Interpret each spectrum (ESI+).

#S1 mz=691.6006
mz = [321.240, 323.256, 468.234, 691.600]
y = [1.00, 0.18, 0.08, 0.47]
annotation = ["C18H34NaO3+", "C18H36NaO3+", "", "C45H80NaO3+ (precursor)"]
Annotation: Best ion formula, uncertain: C45H80NaO3+. (p = 0.53). Eluted at 488 s.
Chance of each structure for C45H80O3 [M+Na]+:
43% CCCCCCC(O)CCCCCCCCCCC(=O)OC1CCC2(C)C(=CCC3C2CCC2(C)C(C(C)CCCC(C)C)CCC32)C1
57% none of these

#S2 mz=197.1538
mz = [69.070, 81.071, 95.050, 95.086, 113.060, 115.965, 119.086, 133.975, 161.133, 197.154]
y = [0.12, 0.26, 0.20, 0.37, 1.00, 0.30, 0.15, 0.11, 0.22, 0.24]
annotation = ["C5H9+", "C6H9+", "C6H7O+", "C7H11+", "C6H9O2+ (C6H12 lost)", "", "C9H11+ (C3H10O2 lost)", "", "C12H17+ (2 H2O lost)", "C12H21O2+ (precursor)"]
Annotation: Likely formula C12H20O2 ([M+H]+, ion C12H21O2+). (p = 0.89). Eluted at 355 s.
Chance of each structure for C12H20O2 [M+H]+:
27% hexyl (2E,4E)-hexa-2,4-dienoate, CC=CC=CC(=O)OCCCCCC
4% hexyl 2-methylpenta-3,4-dienoate, C=C=CC(C)C(=O)OCCCCCC
69% none of these

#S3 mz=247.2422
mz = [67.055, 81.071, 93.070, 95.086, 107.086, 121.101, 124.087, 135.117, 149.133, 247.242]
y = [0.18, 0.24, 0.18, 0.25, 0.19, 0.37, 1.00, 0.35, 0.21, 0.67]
annotation = ["C5H7+", "C6H9+", "C7H9+", "C7H11+", "C8H11+", "C9H13+", "", "C10H15+", "C11H17+ (C7H14 lost)", "C18H31+ (precursor)"]
Annotation: Composition C18H31+; not identified further. (p = 1.00). Eluted at 344 s.
Chance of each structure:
16% octadeca-7,9,12-trien-6-ol, CCCCCC=CCC=CC=CC(O)CCCCC as [M+H-H2O]+
8% octadeca-9,12,15-trien-8-ol, CCC=CCC=CCC=CC(O)CCCCCCC as [M+H-H2O]+
6% octadeca-3,6,9,12-tetraene, CCC=CCC=CCC=CCC=CCCCCC as [M+H]+
70% none of these

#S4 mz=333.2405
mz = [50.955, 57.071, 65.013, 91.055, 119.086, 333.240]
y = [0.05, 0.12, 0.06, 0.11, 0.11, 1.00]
annotation = ["", "C4H9+", "", "C7H7+", "C9H11+", "C19H34NaO3+ (precursor)"]
Annotation: Best ion formula, uncertain: C19H34NaO3+. Another ion of the same compound would help confirm this. (p = 0.78). Eluted at 358 s.

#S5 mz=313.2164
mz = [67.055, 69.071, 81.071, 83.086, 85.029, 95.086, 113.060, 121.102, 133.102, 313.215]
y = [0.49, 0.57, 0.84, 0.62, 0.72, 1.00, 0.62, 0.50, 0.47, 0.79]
annotation = ["C5H7+", "C5H9+", "C6H9+", "C6H11+", "C4H5O2+", "C7H11+", "C6H9O2+", "C9H13+", "C10H13+", "C21H29O2+ (precursor)"]
Annotation: Best ion formula, uncertain: C21H29O2+. Another ion of the same compound would help confirm this. (p = 0.85). Eluted at 329 s.

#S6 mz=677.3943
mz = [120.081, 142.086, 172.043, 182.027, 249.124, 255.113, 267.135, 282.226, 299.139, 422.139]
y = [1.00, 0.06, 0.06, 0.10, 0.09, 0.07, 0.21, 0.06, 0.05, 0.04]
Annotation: By mass alone: 142.086 C7H12NO2+, 120.081 C8H10N+. Possible markers: 120.081 (phenylalanine immonium). Eluted at 321 s.

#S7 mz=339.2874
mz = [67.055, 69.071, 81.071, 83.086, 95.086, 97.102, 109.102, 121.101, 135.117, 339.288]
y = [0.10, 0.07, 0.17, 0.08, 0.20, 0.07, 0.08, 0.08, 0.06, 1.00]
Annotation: Formula candidates: C19H40NaO3+ (92% of fragment height). By mass alone: 135.117 C10H15+, 121.101 C9H13+, 109.102 C8H13+, 97.102 C7H13+, 95.086 C7H11+, 83.086 C6H11+, 81.071 C6H9+, 69.071 C5H9+, 67.055 C5H7+. Eluted at 369 s.

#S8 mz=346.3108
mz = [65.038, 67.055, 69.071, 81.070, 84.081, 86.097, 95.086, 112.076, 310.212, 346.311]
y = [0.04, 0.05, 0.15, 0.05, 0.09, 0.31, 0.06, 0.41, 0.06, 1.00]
annotation = ["C5H5+", "C5H7+", "C5H9+", "C6H9+", "C5H10N+", "C5H12N+", "C7H11+", "C6H10NO+", "", "C23H40NO+ (precursor)"]
Annotation: Likely formula C23H39NO ([M+H]+, ion C23H40NO+). Likely class: Piperidines. (p = 0.94). Eluted at 417 s.

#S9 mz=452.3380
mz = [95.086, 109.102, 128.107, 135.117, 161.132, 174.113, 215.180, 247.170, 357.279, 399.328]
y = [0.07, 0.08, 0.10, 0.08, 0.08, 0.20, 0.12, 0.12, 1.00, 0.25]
annotation = ["C7H11+", "C8H13+", "", "C10H15+", "C12H17+", "C8H16NO3+", "C16H23+", "C16H23O2+", "C24H37O2+ (C2H9NO3 lost)", ""]
Annotation: Best ion formula, uncertain: C26H46NO5+. Likely class: Steroids and steroid derivatives. (p = 0.65). Eluted at 339 s.
Chance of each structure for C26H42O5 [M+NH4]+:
18% CC(=O)OC1CCC2(C)C(CCC3C2CC(O)C2(C)C(C(C)CCC(=O)O)CCC32)C1
8% CC(=O)OC1CCC2(C)C(C1)CC(O)C1C2CCC2(C)C(C(C)CCC(=O)O)CCC12
7% CC(=O)OC1CC2C(CCC3CC(O)CCC32C)C2CCC(C(C)CCC(=O)O)C12C
5% CC(=O)OC1CC2CC(O)CCC2(C)C2CCC3(C)C(C(C)CCC(=O)O)CCC3C12
62% none of these

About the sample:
Species: Homo sapiens
Acquired on: Q Exactive
Run details: clinical group: rheumatoid arthritis; time: visit T3; material: feces; extract: methanol-water (1:1); method: C18 reverse phase, ESI positive, Q Exactive; treatment: anti-inflammatory diet
Dataset: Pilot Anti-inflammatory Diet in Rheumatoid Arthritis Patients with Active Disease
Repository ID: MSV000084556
